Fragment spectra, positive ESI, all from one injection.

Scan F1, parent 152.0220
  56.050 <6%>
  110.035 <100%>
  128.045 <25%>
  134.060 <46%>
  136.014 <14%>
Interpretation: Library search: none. Formula: undetermined. Observed at 0.3 min.

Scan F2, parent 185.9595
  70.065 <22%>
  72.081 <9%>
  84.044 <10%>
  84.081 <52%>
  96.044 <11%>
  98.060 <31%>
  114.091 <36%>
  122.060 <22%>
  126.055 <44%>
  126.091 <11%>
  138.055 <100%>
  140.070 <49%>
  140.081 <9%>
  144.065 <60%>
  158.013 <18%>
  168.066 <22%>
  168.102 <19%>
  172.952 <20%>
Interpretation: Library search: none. Formula: undetermined. Observed at 0.3 min.

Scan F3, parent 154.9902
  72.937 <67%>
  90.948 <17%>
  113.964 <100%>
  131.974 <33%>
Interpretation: Reads as inorganic or metal-containing ion. Confidence 0.80. Observed at 0.0 min.

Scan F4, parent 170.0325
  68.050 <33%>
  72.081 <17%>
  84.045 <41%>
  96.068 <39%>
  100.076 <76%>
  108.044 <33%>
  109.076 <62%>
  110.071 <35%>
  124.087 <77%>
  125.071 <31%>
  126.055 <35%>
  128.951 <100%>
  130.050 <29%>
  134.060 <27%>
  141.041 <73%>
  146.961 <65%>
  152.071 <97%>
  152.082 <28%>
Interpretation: Reads as inorganic or metal-containing ion. This scan alone may not settle the call. Confidence 0.78. Observed at 0.3 min.

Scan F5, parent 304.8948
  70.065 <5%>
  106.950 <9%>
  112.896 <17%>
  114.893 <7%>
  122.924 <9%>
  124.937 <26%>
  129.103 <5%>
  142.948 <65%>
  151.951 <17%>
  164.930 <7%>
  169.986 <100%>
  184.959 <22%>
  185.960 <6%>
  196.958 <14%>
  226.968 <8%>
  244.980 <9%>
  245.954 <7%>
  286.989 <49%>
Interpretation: Reads as inorganic or metal-containing ion. Confidence 0.80. Observed at 0.2 min.

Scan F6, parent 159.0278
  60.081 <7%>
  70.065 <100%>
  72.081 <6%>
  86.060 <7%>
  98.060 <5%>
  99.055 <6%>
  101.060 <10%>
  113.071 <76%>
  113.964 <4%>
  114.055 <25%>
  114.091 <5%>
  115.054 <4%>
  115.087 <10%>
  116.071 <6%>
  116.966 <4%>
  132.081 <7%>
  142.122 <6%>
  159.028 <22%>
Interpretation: The ion is C5H4N4NaO+. May be an in-source fragment. Much of the strong signal is not assigned to this ion. Observed at 0.4 min.

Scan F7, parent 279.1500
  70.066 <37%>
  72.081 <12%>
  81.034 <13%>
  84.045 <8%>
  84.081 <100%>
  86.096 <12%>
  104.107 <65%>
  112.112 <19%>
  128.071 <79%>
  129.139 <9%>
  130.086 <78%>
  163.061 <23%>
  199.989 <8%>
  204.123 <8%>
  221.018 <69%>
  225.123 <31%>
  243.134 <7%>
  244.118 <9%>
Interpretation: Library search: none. Formula: undetermined. Fragments with one fitting formula: 130.086 C6H12NO2+, 129.139 C7H17N2+, 128.071 C6H10NO2+, 112.112 C7H14N+, 104.107 C5H14NO+, 86.096 C5H12N+, 84.081 C5H10N+, 84.045 C4H6NO+, 81.034 C5H5O+, 72.081 C4H10N+, 70.066 C4H8N+. Observed at 0.3 min.

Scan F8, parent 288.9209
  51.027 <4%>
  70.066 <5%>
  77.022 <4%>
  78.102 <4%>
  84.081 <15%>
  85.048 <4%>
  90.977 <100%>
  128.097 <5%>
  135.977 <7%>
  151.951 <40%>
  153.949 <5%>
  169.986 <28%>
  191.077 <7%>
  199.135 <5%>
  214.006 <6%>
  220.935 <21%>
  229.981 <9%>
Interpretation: Reads as inorganic or metal-containing ion. Confidence 0.80. Observed at 0.2 min.

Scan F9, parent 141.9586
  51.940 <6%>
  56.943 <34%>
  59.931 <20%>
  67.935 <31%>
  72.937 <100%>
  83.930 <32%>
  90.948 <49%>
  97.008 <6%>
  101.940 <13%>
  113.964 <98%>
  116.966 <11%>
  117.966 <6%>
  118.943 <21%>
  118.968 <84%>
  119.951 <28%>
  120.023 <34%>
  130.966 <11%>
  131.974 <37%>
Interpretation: Reads as inorganic or metal-containing ion. Confidence 0.80. Observed at 0.0 min.

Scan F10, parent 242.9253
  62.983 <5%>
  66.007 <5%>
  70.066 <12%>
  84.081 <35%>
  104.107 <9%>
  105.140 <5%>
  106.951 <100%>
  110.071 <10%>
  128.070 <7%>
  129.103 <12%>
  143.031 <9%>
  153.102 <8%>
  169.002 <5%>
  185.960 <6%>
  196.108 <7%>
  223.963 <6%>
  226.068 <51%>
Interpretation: Likely salt cluster ion: C3H3O6Na3K+. Confidence 0.97. Observed at 0.3 min.

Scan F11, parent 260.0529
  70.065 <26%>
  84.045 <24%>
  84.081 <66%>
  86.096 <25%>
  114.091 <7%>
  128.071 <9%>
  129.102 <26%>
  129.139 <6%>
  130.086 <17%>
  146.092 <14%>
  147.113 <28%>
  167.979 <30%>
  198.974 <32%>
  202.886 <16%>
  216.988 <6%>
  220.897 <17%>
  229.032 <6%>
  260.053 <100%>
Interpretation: Tentative composition C11H11NNaO5+. Another ion of the same compound would help confirm this. Observed at 0.3 min.

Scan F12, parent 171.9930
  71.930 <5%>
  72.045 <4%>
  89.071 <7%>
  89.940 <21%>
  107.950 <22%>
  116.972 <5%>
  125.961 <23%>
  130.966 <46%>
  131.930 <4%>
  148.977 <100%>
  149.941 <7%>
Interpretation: Reads as inorganic or metal-containing ion. Confidence 0.80. Observed at 0.1 min.

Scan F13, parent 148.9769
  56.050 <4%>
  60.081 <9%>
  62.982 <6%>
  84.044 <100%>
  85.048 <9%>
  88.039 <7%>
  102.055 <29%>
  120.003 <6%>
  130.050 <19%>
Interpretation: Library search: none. Formula: undetermined. Observed at 0.2 min.

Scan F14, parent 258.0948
  60.081 <4%>
  70.066 <4%>
  84.044 <3%>
  84.081 <5%> C5H10N+
  86.096 <10%> C5H12N+
  104.107 <100%> C5H14NO+
  105.110 <3%>
  125.000 <13%>
  184.074 <6%>
  258.091 <32%>
Interpretation: [M+Na]+ of C9H17NO6; a weak lead is Methyl 2-acetamido-2-deoxy-glucopyranoside, COC1OC(CO)C(O)C(O)C1NC(C)=O or something close to it. Class: Organooxygen compounds. Another ion of the same compound would help confirm this. Confidence 0.58. Observed at 0.4 min.

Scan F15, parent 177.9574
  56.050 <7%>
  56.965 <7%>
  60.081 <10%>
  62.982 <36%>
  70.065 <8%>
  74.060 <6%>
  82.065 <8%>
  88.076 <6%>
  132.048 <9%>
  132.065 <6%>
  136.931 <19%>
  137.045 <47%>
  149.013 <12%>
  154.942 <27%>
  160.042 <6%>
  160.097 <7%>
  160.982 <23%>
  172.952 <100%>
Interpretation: Reads as inorganic or metal-containing ion. This scan alone may not settle the call. Confidence 0.78. Observed at 0.3 min.

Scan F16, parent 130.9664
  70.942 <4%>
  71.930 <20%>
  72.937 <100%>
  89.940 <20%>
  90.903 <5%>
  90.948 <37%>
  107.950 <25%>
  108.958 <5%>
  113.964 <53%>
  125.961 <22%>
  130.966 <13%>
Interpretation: Reads as inorganic or metal-containing ion. Confidence 0.80. Observed at 0.0 min.

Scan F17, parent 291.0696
  70.065 <5%> C4H8N+
  84.081 <5%> C5H10N+
  159.028 <100%> C5H4N4NaO+
  175.002 <15%>
  291.070 <7%> C10H12N4NaO5+ precursor
Interpretation: [M+Na]+ of C10H12N4O5, probably Inosine, O=c1nc[nH]c2c1ncn2C1OC(CO)C(O)C1O. Class: Purine nucleosides. Confidence 0.81. Observed at 0.4 min.
Structure candidates for C10H12N4O5 [M+Na]+, most likely first: Inosine, O=c1nc[nH]c2c1ncn2C1OC(CO)C(O)C1O, p=81% | not listed, p=19%

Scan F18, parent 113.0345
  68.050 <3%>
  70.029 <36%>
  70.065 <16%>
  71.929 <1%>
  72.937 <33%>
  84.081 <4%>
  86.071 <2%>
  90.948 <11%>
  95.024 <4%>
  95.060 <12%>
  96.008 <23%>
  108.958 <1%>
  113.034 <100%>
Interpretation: [M+H]+ of C4H4N2O2, probably Uracil, O=c1cc[nH]c(=O)[nH]1. Observed at 0.3 min.

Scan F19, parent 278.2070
  70.065 <22%> C4H8N+
  72.081 <45%> C4H10N+
  81.033 <9%> C5H5O+
  84.081 <100%> C5H10N+
  98.096 <7%> C6H12N+
  112.112 <94%> C7H14N+
  128.071 <60%> C6H10NO2+
  129.138 <64%> C7H17N2+
  130.086 <52%> C6H12NO2+
  144.102 <27%> C7H14NO2+
  146.165 <20%> C7H20N3+
  155.118 <23%>
  186.112 <43%> C9H16NO3+ loss of C3H12N2O
  204.123 <55%> C9H18NO4+ loss of C3H10N2
  209.149 <9%> C8H21N2O4+ loss of C4H7N
  225.123 <34%>
  242.186 <11%> C12H24N3O2+ loss of 2 H2O
  278.207 <91%> C12H28N3O4+ precursor
Interpretation: Likely formula C12H27N3O4 ([M+H]+, ion C12H28N3O4+). Confidence 0.74. Observed at 0.2 min.
Structure candidates for C12H27N3O4 [M+H]+, most likely first: NCCCNCCCCNCC(=O)C(O)C(O)CO (in silico), p=7% | NCCCNCCCCNC(=O)CC(O)C(O)CO (in silico), p=5% | not listed, p=88%

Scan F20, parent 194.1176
  58.066 <20%> C3H8N+
  111.968 <2%>
  135.044 <69%> C8H7O2+ loss of C3H9N
  194.117 <100%> C11H16NO2+ precursor
Interpretation: [M]+ of C11H16NO2; best candidate, uncertain: (4-carboxyphenyl)methyl-trimethylazanium, C[N+](C)(C)Cc1ccc(C(=O)O)cc1. Confidence 0.58. Observed at 0.1 min.
Structure candidates for C11H16NO2 [M]+, most likely first: (4-carboxyphenyl)methyl-trimethylazanium, C[N+](C)(C)Cc1ccc(C(=O)O)cc1, p=58% | (3-carboxyphenyl)methyl-trimethylazanium, C[N+](C)(C)Cc1cccc(C(=O)O)c1, p=6% | not listed, p=36%

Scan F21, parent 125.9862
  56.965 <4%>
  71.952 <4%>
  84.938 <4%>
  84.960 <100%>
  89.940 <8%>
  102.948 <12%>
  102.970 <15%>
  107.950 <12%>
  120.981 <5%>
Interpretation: Reads as inorganic or metal-containing ion. Confidence 0.80. Observed at 0.1 min.

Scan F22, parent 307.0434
  70.065 <11%> C4H8N+
  72.081 <5%> C4H10N+
  84.081 <11%> C5H10N+
  104.087 <5%>
  110.071 <5%> C5H8N3+
  120.080 <5%> C8H10N+
  122.071 <5%> C6H8N3+
  122.930 <5%>
  157.182 <4%>
  164.082 <18%> C8H10N3O+
  174.039 <100%>
  175.002 <69%> C5H4KN4O+
  175.119 <5%>
  190.013 <6%>
  194.884 <6%>
  197.813 <5%>
  254.243 <5%>
  307.044 <80%> C10H12KN4O5+ precursor
Interpretation: [M+K]+ of C10H12N4O5; best candidate, uncertain: Inosine, O=c1nc[nH]c2c1ncn2C1OC(CO)C(O)C1O. Confidence 0.66. Observed at 0.4 min.

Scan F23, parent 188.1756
  60.081 <17%> C3H10N+
  70.065 <49%> C4H8N+
  72.081 <100%> C4H10N+
  74.071 <21%>
  84.081 <78%> C5H10N+
  100.076 <72%> C5H10NO+ loss of C4H12N2
  114.091 <33%> C6H12NO+ loss of C3H10N2
  116.070 <34%>
  126.092 <26%>
  128.071 <48%>
  130.086 <54%>
  142.032 <50%>
  142.087 <31%>
  142.123 <90%> C8H16NO+ loss of CH6N2
  144.113 <19%> C6H14N3O+ loss of C3H8
  170.118 <19%>
  171.149 <81%> C9H19N2O+ loss of NH3
  188.175 <67%> C9H22N3O+ precursor
Interpretation: Likely formula C9H21N3O ([M+H]+, ion C9H22N3O+). This scan alone may not settle the call. Confidence 0.92. Observed at 0.3 min.
Structure candidates for C9H21N3O [M+H]+, most likely first: N1-Acetylspermidine, CC(=O)NCCCNCCCCN, p=26% | not listed, p=74%

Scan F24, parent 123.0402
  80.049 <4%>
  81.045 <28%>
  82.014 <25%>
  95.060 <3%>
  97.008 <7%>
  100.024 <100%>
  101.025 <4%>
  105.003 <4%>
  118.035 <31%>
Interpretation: Likely magnesium adduct ion: MgC4H7N2O+. Confidence 0.89. Observed at 0.2 min.

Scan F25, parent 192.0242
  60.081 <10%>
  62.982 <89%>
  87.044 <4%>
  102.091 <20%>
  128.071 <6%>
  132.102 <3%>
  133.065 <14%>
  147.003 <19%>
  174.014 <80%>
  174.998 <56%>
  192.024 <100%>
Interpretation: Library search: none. Formula: undetermined. Neutral losses: NH3 to 174.998, H2O to 174.014, CH3NO to 147.003, C5H7NO3 to 62.982. Observed at 0.3 min.

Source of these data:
Organism or sample type: Rattus
Acquired on: Q Exactive
Preparation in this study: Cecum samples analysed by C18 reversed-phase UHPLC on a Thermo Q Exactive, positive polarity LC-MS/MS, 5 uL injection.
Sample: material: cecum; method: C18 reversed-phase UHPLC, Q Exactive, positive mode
Title: SEED - Rat Cecum
MassIVE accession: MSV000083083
